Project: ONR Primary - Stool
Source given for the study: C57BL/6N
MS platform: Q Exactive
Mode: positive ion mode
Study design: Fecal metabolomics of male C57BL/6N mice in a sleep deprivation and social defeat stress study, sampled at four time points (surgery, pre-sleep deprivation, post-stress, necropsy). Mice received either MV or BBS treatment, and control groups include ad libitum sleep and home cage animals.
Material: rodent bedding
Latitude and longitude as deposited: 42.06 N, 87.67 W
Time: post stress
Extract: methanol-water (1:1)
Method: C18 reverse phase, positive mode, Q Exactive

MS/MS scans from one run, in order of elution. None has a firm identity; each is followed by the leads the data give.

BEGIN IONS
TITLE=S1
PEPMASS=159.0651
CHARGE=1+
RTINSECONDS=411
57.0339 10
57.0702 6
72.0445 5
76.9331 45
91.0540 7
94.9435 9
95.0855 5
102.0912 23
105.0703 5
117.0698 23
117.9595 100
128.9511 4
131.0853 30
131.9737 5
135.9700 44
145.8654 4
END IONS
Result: Reads as inorganic or metal-containing ion. A better scan would help confirm this.

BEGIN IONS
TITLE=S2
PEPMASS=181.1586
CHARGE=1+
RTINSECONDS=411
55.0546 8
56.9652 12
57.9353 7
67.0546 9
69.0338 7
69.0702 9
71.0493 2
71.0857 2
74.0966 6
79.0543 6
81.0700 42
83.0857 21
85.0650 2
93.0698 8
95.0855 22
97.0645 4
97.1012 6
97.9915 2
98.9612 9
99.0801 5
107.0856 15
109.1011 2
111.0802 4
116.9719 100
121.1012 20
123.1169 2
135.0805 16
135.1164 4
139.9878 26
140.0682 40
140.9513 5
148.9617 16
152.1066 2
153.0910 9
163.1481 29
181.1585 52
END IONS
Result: Composition C12H21O+; not identified further.

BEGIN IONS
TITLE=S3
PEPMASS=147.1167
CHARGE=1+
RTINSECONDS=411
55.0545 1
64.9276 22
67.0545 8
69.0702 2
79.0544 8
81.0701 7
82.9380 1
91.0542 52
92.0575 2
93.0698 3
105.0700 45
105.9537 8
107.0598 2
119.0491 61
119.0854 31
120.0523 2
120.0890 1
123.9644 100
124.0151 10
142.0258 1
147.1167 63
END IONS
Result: Best ion formula, uncertain: C11H15+.

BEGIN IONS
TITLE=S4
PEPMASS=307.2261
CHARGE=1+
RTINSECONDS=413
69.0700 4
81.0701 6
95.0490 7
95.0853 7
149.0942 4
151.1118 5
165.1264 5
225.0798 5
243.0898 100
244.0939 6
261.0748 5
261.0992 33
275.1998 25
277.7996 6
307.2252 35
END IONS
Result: Composition C19H31O3+; not identified further. A better scan would help confirm this. Much of the strong signal is not assigned to this ion.

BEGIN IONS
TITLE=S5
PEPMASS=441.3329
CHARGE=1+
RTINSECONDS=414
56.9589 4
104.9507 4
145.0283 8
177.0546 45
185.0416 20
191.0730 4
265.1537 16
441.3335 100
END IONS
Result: Best ion formula, uncertain: C27H46NaO3+. A better scan would help confirm this.

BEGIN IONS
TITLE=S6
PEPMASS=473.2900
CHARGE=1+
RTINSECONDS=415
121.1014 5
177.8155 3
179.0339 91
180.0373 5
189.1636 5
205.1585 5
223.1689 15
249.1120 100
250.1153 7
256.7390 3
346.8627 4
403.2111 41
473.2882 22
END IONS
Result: Best ion formula, uncertain: C28H41O6+.
Assigned peaks: 473.2882: C28H41O6+ precursor; 403.2111: C23H31O6+; 249.1120: C14H17O4+; 223.1689: C14H23O2+; 205.1585: C14H21O+; 189.1636: C14H21+; 179.0339: C9H7O4+; 121.1014: C9H13+
Structure candidates for C28H40O6 [M+H]+, most likely first: CCC(C)C(=O)C(C)C1=CC(=O)C2=C(OC3(C)CCC4OC(C)(C)C(O)CCC4(C)C3C2)C1=O (0.13); Cochlioquinone b, CCC(C)C(=O)C(C)C1=CC(=O)C2=C(OC3(C)CCC4OC(C(C)(C)O)CCC4(C)C3C2)C1=O (0.10); other (0.77)

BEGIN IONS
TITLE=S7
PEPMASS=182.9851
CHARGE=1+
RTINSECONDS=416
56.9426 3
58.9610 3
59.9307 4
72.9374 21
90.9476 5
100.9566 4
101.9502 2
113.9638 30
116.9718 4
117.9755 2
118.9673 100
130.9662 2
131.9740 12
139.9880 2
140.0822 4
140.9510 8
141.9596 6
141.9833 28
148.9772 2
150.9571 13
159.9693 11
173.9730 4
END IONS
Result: Reads as inorganic or metal-containing ion.

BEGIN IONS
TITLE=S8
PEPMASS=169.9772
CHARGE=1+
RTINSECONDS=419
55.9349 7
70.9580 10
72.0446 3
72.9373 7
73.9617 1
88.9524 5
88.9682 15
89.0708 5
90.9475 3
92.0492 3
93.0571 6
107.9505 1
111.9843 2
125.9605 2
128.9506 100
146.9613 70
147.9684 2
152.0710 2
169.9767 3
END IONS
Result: Reads as inorganic or metal-containing ion.

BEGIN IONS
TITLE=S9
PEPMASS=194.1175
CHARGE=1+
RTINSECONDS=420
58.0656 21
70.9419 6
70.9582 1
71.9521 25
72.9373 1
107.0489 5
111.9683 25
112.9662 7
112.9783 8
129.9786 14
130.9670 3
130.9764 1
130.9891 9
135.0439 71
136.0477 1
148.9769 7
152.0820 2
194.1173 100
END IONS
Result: [M]+ of C11H16NO2; best candidate, uncertain: (4-carboxyphenyl)methyl-trimethylazanium, C[N+](C)(C)Cc1ccc(C(=O)O)cc1.
Assigned peaks: 194.1173: C11H16NO2+ precursor; 135.0439: C8H7O2+; 107.0489: C7H7O+; 58.0656: C3H8N+
Structure candidates for C11H16NO2 [M]+, most likely first: (4-carboxyphenyl)methyl-trimethylazanium, C[N+](C)(C)Cc1ccc(C(=O)O)cc1 (0.53); other (0.47)

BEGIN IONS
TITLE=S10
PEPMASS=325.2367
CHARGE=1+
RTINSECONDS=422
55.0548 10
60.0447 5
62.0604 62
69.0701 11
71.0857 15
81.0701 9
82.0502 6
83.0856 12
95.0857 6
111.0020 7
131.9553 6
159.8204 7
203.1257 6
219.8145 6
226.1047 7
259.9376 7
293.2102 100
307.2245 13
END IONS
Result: Tentatively the lipid FA 18:3;O2 methyl ester (C19H32O4, [M+H]+). A better scan would help confirm this.
Assigned peaks: 293.2102: C18H29O3+; 95.0857: C7H11+; 83.0856: C6H11+; 81.0701: C6H9+; 71.0857: C5H11+; 69.0701: C5H9+; 55.0548: C4H7+

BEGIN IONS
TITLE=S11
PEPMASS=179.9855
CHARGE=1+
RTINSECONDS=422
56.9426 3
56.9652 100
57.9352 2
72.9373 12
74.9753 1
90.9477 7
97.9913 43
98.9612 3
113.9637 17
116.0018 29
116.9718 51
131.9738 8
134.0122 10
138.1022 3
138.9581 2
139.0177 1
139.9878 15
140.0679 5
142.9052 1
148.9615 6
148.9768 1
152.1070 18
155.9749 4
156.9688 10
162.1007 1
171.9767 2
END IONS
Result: Reads as inorganic or metal-containing ion.

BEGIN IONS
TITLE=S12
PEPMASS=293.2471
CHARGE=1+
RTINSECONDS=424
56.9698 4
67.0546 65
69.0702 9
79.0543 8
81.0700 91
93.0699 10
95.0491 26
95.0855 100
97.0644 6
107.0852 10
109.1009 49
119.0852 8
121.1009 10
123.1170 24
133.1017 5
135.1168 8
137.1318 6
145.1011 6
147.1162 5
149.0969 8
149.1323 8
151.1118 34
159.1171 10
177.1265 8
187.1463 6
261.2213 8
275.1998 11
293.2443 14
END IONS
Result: Tentatively the lipid FA 18:3 methyl ester (C19H32O2, [M+H]+).
Assigned peaks: 293.2443: C19H33O2+ precursor; 261.2213: C18H29O+; 177.1265: C12H17O+; 159.1171: C12H15+; 151.1118: C10H15O+; 149.1323: C11H17+; 149.0969: C10H13O+; 147.1162: C11H15+; 145.1011: C11H13+; 137.1318: C10H17+; 135.1168: C10H15+; 133.1017: C10H13+; 123.1170: C9H15+; 121.1009: C9H13+; 119.0852: C9H11+; 109.1009: C8H13+; 107.0852: C8H11+; 97.0644: C6H9O+; 95.0855: C7H11+; 95.0491: C6H7O+; 93.0699: C7H9+; 81.0700: C6H9+; 79.0543: C6H7+; 69.0702: C5H9+; 67.0546: C5H7+

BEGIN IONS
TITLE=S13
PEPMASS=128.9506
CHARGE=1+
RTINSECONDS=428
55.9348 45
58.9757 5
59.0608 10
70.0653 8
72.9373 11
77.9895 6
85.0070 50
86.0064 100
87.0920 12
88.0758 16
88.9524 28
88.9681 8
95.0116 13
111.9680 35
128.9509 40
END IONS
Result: Reads as inorganic or metal-containing ion. A better scan would help confirm this.

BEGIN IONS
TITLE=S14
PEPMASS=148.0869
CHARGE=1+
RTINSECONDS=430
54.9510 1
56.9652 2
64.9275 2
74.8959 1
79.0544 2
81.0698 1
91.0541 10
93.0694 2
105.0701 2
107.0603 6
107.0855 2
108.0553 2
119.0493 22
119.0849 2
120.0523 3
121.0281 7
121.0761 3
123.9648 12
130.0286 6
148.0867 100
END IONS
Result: C8H10N3+; most likely C8H9N3 as [M+H]+. No structure assigned.

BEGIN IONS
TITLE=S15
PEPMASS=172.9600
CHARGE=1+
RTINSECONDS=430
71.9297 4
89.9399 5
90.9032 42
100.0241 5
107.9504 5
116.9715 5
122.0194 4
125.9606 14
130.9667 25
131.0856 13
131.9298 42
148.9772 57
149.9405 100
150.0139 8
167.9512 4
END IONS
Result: Reads as inorganic or metal-containing ion.

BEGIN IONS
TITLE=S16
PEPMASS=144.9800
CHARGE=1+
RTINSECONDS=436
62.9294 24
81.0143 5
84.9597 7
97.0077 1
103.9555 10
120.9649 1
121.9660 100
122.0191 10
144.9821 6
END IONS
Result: Reads as inorganic or metal-containing ion.
